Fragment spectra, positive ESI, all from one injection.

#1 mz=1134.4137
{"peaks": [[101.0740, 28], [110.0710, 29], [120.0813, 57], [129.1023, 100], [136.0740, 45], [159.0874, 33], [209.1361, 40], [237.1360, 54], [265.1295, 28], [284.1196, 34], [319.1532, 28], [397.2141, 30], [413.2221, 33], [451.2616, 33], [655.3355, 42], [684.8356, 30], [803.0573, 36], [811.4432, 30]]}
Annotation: By mass alone: 120.0813 C8H10N+. Formula: undetermined. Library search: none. Retention 6.9 min.

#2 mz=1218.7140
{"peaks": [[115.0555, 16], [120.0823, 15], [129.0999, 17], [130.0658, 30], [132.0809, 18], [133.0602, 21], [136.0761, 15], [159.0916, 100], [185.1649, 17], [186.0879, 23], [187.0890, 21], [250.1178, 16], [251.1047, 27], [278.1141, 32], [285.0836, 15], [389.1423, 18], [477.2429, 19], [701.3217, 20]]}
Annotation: By mass alone: 136.0761 C8H10NO+, 132.0809 C9H10N+, 130.0658 C9H8N+. Formula: undetermined. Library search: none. Retention 6.4 min.

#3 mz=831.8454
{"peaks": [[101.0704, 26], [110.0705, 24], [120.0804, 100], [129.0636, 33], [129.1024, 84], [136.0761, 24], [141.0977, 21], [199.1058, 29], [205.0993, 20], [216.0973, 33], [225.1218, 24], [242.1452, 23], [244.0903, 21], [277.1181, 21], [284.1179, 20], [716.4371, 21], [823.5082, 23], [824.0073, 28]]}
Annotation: By mass alone: 136.0761 C8H10NO+, 120.0804 C8H10N+, 101.0704 C4H9N2O+. Formula: undetermined. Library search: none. Retention 6.7 min.

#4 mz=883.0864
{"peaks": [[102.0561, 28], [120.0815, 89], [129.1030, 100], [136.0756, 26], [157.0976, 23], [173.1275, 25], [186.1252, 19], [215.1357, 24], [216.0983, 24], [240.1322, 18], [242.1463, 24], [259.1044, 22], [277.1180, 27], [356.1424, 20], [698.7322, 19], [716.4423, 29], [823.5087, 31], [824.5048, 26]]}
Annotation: By mass alone: 120.0815 C8H10N+. Formula: undetermined. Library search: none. Retention 6.7 min.

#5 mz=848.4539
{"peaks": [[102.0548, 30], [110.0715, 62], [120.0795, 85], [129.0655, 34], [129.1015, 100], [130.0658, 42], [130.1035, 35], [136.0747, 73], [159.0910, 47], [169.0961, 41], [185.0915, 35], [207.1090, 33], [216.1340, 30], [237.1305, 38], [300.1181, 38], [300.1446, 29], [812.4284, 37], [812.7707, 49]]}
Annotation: Mass differences fit 2 H2O to 812.4284. By mass alone: 159.0910 C10H11N2+, 130.0658 C9H8N+, 102.0548 C4H8NO2+. Formula: undetermined. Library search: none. Retention 6.8 min.

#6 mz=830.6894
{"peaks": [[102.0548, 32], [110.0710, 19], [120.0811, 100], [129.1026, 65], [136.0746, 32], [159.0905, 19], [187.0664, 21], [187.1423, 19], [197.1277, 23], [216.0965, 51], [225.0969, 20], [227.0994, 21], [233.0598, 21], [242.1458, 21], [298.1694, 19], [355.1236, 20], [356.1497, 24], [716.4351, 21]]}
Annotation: By mass alone: 120.0811 C8H10N+, 102.0548 C4H8NO2+. Formula: undetermined. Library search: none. Retention 6.7 min.

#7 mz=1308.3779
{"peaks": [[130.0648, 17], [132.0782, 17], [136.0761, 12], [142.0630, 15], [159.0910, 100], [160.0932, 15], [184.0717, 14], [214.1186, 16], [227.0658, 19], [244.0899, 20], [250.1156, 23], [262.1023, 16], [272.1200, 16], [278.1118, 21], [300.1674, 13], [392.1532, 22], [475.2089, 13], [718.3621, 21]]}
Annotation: By mass alone: 159.0910 C10H11N2+, 136.0761 C8H10NO+, 130.0648 C9H8N+. Formula: undetermined. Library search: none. Retention 6.5 min.

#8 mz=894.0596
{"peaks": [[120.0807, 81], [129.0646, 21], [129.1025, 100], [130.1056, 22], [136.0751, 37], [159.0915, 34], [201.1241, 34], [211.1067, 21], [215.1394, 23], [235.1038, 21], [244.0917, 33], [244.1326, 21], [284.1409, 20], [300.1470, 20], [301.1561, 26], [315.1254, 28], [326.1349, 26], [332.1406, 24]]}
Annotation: By mass alone: 120.0807 C8H10N+. Formula: undetermined. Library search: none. Retention 6.4 min.

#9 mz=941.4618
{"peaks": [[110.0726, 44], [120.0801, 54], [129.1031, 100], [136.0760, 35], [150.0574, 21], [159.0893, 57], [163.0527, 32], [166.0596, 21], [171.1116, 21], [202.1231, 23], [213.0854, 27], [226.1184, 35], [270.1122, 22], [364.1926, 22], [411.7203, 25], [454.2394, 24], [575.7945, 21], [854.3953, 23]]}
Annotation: By mass alone: 136.0760 C8H10NO+, 120.0801 C8H10N+. Formula: undetermined. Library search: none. Retention 6.5 min.

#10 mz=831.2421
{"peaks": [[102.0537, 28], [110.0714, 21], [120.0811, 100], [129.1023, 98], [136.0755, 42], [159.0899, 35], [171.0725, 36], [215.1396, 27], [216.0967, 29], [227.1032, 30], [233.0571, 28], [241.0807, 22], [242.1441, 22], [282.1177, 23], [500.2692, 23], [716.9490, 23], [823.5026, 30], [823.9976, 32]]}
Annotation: By mass alone: 120.0811 C8H10N+, 102.0537 C4H8NO2+. Formula: undetermined. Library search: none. Retention 6.7 min.

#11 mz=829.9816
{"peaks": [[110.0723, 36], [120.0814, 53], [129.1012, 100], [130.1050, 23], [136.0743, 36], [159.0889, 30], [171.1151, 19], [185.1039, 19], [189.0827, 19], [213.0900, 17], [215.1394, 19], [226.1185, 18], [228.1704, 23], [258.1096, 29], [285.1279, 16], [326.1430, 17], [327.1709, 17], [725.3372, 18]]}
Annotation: By mass alone: 120.0814 C8H10N+. Formula: undetermined. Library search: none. Retention 6.6 min.

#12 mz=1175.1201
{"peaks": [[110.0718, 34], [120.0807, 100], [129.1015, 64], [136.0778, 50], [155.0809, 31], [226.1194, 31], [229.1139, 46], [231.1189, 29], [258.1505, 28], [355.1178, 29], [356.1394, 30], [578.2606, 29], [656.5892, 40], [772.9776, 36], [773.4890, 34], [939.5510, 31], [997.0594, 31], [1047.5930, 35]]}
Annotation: By mass alone: 120.0807 C8H10N+. Formula: undetermined. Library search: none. Retention 6.8 min.

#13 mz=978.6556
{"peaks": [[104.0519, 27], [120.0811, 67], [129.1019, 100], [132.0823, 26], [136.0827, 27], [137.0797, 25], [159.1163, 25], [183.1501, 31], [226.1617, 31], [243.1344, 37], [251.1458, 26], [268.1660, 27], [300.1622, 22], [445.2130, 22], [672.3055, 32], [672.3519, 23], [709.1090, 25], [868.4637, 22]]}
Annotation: By mass alone: 159.1163 C12H15+, 120.0811 C8H10N+. Formula: undetermined. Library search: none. Retention 6.6 min.

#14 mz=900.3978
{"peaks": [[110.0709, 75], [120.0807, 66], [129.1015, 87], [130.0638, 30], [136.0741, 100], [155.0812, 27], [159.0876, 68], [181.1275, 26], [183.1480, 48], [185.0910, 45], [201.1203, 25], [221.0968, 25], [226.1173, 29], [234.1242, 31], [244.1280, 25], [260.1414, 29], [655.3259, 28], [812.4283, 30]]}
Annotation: By mass alone: 120.0807 C8H10N+. Formula: undetermined. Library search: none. Retention 6.8 min.

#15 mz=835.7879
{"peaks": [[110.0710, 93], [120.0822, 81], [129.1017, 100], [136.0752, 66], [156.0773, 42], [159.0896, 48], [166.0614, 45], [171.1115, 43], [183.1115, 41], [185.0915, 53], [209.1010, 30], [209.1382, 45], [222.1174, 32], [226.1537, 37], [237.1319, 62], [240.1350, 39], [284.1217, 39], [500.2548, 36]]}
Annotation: Formula: undetermined. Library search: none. Retention 6.9 min.

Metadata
Sample origin: Homo sapiens
Acquired on: maXis
Method: aqueous extract, maXis
Material: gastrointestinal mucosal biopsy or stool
Dataset: Human dataset
